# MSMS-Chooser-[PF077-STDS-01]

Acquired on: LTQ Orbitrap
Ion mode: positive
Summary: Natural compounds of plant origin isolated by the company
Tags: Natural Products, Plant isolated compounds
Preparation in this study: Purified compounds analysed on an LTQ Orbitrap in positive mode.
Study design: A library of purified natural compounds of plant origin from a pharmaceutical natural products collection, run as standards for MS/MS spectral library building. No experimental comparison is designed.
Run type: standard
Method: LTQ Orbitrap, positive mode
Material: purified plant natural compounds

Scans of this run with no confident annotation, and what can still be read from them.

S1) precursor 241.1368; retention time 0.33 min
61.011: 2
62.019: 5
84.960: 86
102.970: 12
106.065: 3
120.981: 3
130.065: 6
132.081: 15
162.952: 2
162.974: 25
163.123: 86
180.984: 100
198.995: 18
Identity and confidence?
No annotation.

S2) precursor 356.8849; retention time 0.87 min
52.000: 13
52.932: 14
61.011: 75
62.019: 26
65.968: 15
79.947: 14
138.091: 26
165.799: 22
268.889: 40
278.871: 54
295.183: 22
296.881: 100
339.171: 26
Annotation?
Likely inorganic or metal-containing ion. Confidence 0.80.

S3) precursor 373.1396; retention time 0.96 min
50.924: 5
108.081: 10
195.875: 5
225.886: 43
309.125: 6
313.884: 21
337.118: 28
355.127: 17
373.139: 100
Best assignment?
Precursor loses H2O to 355.127, 2 H2O to 337.118, CH2O2 + H2O to 309.125. Small ions: 108.081 C7H10N+.

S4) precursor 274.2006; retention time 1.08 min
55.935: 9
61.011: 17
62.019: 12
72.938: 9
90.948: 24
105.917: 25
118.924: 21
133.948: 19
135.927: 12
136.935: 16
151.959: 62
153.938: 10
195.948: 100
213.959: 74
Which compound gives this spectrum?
Likely inorganic or metal-containing ion. Confidence 0.80.

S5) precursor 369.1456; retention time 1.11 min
122.060: 4 C7H8NO+
124.076: 7 C7H10NO+
168.080: 8 C12H10N+
212.070: 11 C13H10NO2+
218.096: 11 C16H12N+
235.123: 4 C16H15N2+
236.107: 18 C16H14NO+
254.117: 10 C16H16NO2+
261.103: 4 C17H13N2O+
263.119: 4 C17H15N2O+
289.132: 8 C19H17N2O+
307.109: 4 C18H15N2O3+
351.134: 50 C20H19N2O4+
369.144: 100 C20H21N2O5+ (precursor)
What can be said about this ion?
Likely formula C20H20N2O5 ([M+H]+, ion C20H21N2O5+). Confidence 0.72.

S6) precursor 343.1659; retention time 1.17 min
53.006: 5
67.991: 5
106.065: 22 C7H8N+
122.097: 8 C8H12N+
160.075: 14 C10H10NO+
311.139: 100 C18H19N2O3+
325.155: 21 C19H21N2O3+
343.166: 35 C19H23N2O4+ (precursor)
What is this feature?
Ion formula probably C19H23N2O4+. Confidence 0.89.
Candidates for C19H22N2O4 [M+H]+, with the chance of each: COC(=O)C1C(=O)C2=C(CC1(C)C)N1CCn3cccc3C1CC2=O 0.11; COC(=O)c1cncc(C(C)CCc2cncc(C(=O)O)c2C)c1C (in silico) 0.11; COC(=O)c1cncc(CCC(C)c2cncc(C(=O)O)c2C)c1C (in silico) 0.06; none of these 0.72

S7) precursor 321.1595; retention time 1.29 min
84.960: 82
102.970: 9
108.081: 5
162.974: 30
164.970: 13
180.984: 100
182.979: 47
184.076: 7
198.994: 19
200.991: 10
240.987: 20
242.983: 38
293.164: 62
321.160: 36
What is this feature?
Precursor loses CO to 293.164. Small ions: 108.081 C7H10N+.

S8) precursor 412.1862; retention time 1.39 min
106.065: 17 C7H8N+
107.073: 39
108.081: 26 C7H10N+
137.111: 6
152.945: 7
155.964: 7
234.086: 6 C11H12N3O3+
238.086: 7 C15H12NO2+
307.144: 12 C19H19N2O2+
320.151: 15 C17H22NO5+
339.171: 10 C20H23N2O3+
376.166: 10 C22H22N3O3+
394.176: 100 C22H24N3O4+
412.190: 10 C22H26N3O5+ (precursor)
What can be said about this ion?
Ion formula probably C22H26N3O5+. Confidence 0.68.
